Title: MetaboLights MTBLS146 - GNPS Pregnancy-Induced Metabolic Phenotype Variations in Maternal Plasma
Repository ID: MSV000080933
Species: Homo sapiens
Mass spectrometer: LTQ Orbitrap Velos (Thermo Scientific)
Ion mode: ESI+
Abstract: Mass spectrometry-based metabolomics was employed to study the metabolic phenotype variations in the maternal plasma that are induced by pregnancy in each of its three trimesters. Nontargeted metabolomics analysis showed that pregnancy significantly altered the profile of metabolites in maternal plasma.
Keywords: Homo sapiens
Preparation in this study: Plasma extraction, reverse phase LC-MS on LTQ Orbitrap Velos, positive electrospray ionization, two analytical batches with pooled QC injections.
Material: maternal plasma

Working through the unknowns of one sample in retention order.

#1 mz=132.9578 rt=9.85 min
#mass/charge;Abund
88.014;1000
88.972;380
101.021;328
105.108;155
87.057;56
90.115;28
Likely inorganic or metal-containing ion. This scan alone may not settle the call.

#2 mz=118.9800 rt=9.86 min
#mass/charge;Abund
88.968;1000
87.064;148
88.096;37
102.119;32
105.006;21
Likely inorganic or metal-containing ion. This scan alone may not settle the call.

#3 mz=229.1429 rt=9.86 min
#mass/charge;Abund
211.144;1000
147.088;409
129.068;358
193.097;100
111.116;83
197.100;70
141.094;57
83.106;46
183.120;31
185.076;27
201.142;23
Best ion formula, uncertain: C12H21O4+. This scan alone may not settle the call. Much of the strong signal is not assigned to this ion.

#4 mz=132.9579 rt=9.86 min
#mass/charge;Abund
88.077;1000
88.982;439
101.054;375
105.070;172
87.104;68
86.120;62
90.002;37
Likely inorganic or metal-containing ion. This scan alone may not settle the call.

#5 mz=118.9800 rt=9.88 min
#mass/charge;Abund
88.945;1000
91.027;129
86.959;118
Likely inorganic or metal-containing ion.

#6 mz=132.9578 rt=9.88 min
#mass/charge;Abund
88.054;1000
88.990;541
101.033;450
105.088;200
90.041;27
Likely inorganic or metal-containing ion. This scan alone may not settle the call.

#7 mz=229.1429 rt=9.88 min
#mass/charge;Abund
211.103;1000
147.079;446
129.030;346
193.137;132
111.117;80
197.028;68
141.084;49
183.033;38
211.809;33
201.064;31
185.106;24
Best ion formula, uncertain: C12H21O4+. This scan alone may not settle the call. Much of the strong signal is not assigned to this ion.

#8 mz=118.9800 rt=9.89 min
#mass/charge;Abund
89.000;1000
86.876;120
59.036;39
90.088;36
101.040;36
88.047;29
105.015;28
Likely inorganic or metal-containing ion. This scan alone may not settle the call.
